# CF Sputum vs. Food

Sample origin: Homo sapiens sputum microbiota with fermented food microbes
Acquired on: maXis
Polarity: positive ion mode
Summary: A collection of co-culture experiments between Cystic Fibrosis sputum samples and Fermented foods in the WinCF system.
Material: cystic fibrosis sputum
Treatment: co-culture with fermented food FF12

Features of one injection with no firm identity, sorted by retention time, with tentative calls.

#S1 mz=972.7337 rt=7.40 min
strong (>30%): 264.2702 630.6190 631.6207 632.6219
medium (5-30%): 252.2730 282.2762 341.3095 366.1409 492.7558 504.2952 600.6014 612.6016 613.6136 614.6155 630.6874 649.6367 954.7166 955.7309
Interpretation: C54H102NO13+; most likely C54H101NO13 as [M+H]+. No structure assigned.

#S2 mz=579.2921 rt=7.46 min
strong (>30%): 301.1405 [C16H22NaO4+]
medium (5-30%): 88.9047 107.0442 123.1217 141.0522 [C5H10NaO3+] 194.9971 213.9523 273.9793 286.2982 302.1438 303.1874 311.6881 319.2221 320.2328 335.3350 350.8125 375.2377 419.0415
Interpretation: Tentative composition C32H44NaO8+. Confidence 0.81.

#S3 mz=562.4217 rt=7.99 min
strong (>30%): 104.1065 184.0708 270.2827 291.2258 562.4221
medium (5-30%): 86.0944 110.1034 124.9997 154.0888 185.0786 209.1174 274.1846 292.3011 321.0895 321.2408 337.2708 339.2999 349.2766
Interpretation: Tentative composition C30H61NO6P+.

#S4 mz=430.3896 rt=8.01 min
strong (>30%): 311.2953 [C20H39O2+]
medium (5-30%): 100.0366 121.0625 131.0311 150.9638 173.1040 193.1200 194.9974 219.2201 293.1926 311.3528 312.2981 312.3505 318.2467 325.3254 337.2055 382.2558 430.3916 [C25H52NO4+ precursor]
Interpretation: Tentative composition C25H52NO4+. Confidence 0.57.

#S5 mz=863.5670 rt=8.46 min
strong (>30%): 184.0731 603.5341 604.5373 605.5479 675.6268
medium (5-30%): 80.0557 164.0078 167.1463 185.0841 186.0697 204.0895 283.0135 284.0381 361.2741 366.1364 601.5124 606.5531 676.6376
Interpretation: No confident match or formula.

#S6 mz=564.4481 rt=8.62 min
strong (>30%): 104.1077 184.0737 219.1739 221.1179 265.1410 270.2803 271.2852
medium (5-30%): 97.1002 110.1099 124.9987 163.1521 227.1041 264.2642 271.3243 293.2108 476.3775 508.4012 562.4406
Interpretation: Small ions: 104.1077 C5H14NO+.

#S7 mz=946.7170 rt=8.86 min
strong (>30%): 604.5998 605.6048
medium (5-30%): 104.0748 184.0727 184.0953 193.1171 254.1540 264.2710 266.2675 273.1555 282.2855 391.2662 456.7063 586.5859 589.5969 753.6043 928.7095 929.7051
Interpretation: Tentative composition C52H100NO13+.

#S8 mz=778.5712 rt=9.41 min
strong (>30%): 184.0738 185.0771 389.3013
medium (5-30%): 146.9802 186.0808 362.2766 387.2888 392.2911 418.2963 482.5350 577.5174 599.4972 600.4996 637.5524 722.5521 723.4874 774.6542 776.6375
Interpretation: Precursor loses C2H8NO4P to 637.5524.

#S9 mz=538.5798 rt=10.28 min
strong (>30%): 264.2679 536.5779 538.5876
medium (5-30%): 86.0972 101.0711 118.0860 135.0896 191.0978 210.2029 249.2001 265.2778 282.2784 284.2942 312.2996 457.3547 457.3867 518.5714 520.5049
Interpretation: Small ions: 118.0860 C5H12NO2+, 101.0711 C4H9N2O+, 86.0972 C5H12N+.

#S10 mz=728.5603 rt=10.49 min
strong (>30%): 184.0738 337.2744 [C21H37O3+] 339.2923 [C24H37N+•]
medium (5-30%): 95.1024 111.1172 [C8H15+] 124.9980 153.1597 345.2015 390.2733 392.2899 542.4879 573.4847 587.5317 589.5522 590.5543 [C38H72NO3+] 685.4236 686.4294 726.5303
Interpretation: Tentative composition C41H79NO7P+. Confidence 0.74.

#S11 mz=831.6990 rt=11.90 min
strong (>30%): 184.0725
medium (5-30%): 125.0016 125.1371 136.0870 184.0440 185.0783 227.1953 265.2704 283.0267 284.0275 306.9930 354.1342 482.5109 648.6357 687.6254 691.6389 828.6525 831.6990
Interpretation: Tentatively the lipid SM 42:1;O3 (C47H95N2O7P, [M+H]+). A better scan would help confirm this. Confidence 0.64.

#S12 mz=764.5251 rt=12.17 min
strong (>30%): 184.0733 623.5071 [C41H67O4+] 624.5068
medium (5-30%): 99.1144 109.1007 [C8H13+] 119.1014 164.0119 [C4H7NO4P+] 173.1409 179.9816 184.1092 [C6H19NO3P+] 185.0801 239.2360 261.1614 [C13H26O3P+] 313.2826 577.5168 625.5078 709.5074 761.6111
Interpretation: Tentative composition C43H75NO8P+. Likely class: Glycerophospholipids. Confidence 0.85.

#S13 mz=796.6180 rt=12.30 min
strong (>30%): 184.0731
medium (5-30%): 97.1018 [C7H13+] 125.0014 164.0124 171.1165 [C13H15+] 248.1713 276.2454 339.2886 429.3541 [C32H45+] 482.3895 491.3971 518.3995 [C28H57NO5P+] 589.5793 599.4933 655.5672 656.5714 [C37H80NNaO4P+] 794.5904 796.6260 [C44H88NNaO7P+ precursor]
Interpretation: Tentative composition C44H88NNaO7P+. Another ion of the same compound would help confirm this. Confidence 0.72.

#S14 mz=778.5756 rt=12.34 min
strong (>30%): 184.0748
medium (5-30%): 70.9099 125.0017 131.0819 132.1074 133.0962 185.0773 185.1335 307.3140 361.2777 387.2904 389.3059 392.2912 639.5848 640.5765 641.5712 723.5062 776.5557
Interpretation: Tentative composition C45H81NO7P+.

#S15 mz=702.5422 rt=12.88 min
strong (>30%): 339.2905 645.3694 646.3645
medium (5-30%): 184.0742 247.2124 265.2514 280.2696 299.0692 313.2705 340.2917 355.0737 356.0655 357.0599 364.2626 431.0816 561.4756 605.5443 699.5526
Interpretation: Likely the lipid PE O-34:2 (C39H76NO7P, [M+H]+).
